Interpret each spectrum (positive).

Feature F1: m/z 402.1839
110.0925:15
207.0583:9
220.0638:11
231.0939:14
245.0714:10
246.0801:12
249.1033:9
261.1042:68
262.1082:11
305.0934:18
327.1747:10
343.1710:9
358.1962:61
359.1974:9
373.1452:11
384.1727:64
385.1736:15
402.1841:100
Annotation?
[M+H]+ of C21H24FN3O4; best candidate, uncertain: moxifloxacin, COc1c(N2CC3CCCNC3C2)c(F)cc2c(=O)c(C(=O)O)cn(C3CC3)c12. Retention time: 245 s.
Possible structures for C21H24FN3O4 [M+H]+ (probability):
moxifloxacin, COc1c(N2CC3CCCNC3C2)c(F)cc2c(=O)c(C(=O)O)cn(C3CC3)c12 0.67
COc1c(N2CCC(=CCN)CC2)c(F)cc2c(=O)c(C(=O)O)cn(C3CC3)c12 0.05
COc1c(N2CCC3CC(N)C3C2)c(F)cc2c(=O)c(C(=O)O)cn(C3CC3)c12 0.04
COc1c(N2CC3C(N)CC3(C)C2)c(F)cc2c(=O)c(C(=O)O)cn(C3CC3)c12 0.04
COc1cc2c(=O)c(C(=O)O)cn(C3CC3)c2c(F)c1N1CC2CCCNC2C1 0.03
not listed 0.17
Assigned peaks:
402.1841 C21H25FN3O4+ precursor
384.1727 C21H23FN3O3+ (loss of H2O)
305.0934 C15H14FN2O4+ (loss of C6H11N)
261.1042 C14H14FN2O2+ (loss of C7H11NO2)
245.0714 C13H10FN2O2+ (loss of C8H15NO2)
231.0939 C13H12FN2O+ (loss of C8H13NO3)
207.0583 C15H8F+ (loss of C6H17N3O4)

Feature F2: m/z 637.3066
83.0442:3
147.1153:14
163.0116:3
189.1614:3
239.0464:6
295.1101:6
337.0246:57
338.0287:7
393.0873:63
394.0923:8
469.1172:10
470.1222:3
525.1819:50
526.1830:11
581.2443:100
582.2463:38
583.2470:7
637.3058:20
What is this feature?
Best ion formula, uncertain: C33H51O8P2+. Retention time: 594 s.
Possible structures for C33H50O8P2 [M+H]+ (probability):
CC(C)(C)c1ccc(OP2(=O)OCC3(CO2)COP(=O)(Oc2ccc(C(C)(C)C)cc2C(C)(C)C)OC3)c(C(C)(C)C)c1 0.47
not listed 0.53
Assigned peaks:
637.3058 C33H51O8P2+ precursor
581.2443 C29H43O8P2+ (loss of C4H8)
525.1819 C25H35O8P2+ (loss of C8H16)
469.1172 C21H27O8P2+ (loss of C12H24)
393.0873 C15H23O8P2+
147.1153 C11H15+

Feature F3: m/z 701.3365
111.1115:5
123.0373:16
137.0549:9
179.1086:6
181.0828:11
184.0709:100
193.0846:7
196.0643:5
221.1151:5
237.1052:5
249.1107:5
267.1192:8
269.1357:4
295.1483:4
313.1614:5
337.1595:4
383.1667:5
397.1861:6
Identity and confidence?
Ranked ion formulas (unconfirmed): C41H47F2N2O6+, score 0.88. If right, neutral C41H46F2N2O6, [M+H]+. If C41H47F2N2O6+: assigned ions: 193.0846 C11H13O3+, 179.1086 C8H16FO3+, 137.0549 C3H9N2O4+. Retention time: 621 s.

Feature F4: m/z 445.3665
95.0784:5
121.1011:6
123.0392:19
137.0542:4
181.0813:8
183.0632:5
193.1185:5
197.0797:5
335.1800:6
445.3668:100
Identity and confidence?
Best ion formula, uncertain: C29H49O3+. A better scan would help confirm this. Retention time: 633 s.

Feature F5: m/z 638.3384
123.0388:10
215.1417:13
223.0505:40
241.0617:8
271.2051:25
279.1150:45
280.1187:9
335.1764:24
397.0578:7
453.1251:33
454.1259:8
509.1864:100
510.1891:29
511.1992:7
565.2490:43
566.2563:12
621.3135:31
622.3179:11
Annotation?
[M+NH4]+ of C33H50O7P2; best candidate, uncertain: CC(C)(C)c1ccc(OP2OCC3(CO2)COP(=O)(Oc2ccc(C(C)(C)C)cc2C(C)(C)C)OC3)c(C(C)(C)C)c1. Retention time: 668 s.
Possible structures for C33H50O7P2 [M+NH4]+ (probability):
CC(C)(C)c1ccc(OP2OCC3(CO2)COP(=O)(Oc2ccc(C(C)(C)C)cc2C(C)(C)C)OC3)c(C(C)(C)C)c1 0.53
not listed 0.47
Assigned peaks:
621.3135 C33H51O7P2+ (loss of NH3)
565.2490 C29H43O7P2+ (loss of C4H11N)
511.1992 C25H37O7P2+ (loss of C8H17N)
509.1864 C25H35O7P2+ (loss of C8H19N)
453.1251 C21H27O7P2+ (loss of C12H27N)
397.0578 C17H19O7P2+
271.2051 C19H27O+
241.0617 C11H14O4P+
215.1417 C15H19O+

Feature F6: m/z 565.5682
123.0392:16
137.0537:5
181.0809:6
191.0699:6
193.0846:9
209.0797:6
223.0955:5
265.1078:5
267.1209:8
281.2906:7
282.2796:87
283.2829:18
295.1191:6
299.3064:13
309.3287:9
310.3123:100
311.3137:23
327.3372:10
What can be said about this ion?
[M+H]+ of C36H72N2O2; a weak lead is N-[2-(hexadecanoylamino)ethyl]octadecanamide, CCCCCCCCCCCCCCCCCC(=O)NCCNC(=O)CCCCCCCCCCCCCCC or something close to it. A better scan would help confirm this. Retention time: 719 s.
Possible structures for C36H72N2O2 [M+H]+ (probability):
N-[2-(hexadecanoylamino)ethyl]octadecanamide, CCCCCCCCCCCCCCCCCC(=O)NCCNC(=O)CCCCCCCCCCCCCCC 0.69
not listed 0.31
Assigned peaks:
327.3372 C20H43N2O+
310.3123 C20H40NO+
299.3064 C18H39N2O+
282.2796 C18H36NO+

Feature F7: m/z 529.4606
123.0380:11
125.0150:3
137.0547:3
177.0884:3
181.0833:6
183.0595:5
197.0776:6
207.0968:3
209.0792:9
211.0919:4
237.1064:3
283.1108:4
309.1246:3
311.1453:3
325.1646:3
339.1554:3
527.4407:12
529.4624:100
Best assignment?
Composition C33H62NaO3+; not identified further. Another ion of the same compound would help confirm this. Retention time: 720 s.

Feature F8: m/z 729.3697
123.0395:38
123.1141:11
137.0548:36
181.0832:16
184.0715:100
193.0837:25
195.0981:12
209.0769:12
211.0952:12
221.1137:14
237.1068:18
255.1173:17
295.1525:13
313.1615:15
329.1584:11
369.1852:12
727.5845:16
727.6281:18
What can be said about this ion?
Unknown. Retention time: 741 s.

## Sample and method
Organism or sample type: Homo sapiens
Acquired on: maXis
Study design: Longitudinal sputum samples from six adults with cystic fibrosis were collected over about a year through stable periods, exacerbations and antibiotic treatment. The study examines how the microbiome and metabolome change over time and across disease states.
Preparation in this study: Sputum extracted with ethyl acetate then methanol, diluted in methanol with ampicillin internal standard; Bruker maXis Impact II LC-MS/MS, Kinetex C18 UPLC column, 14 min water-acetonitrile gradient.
Run details: method: Bruker maXis Impact II, C18 reversed-phase LC-MS/MS; extract: ethyl acetate and methanol; clinical group: cystic fibrosis; material: sputum
Project: Longitudinal CF Sputum Samples
Tags: Cystic Fibrosis
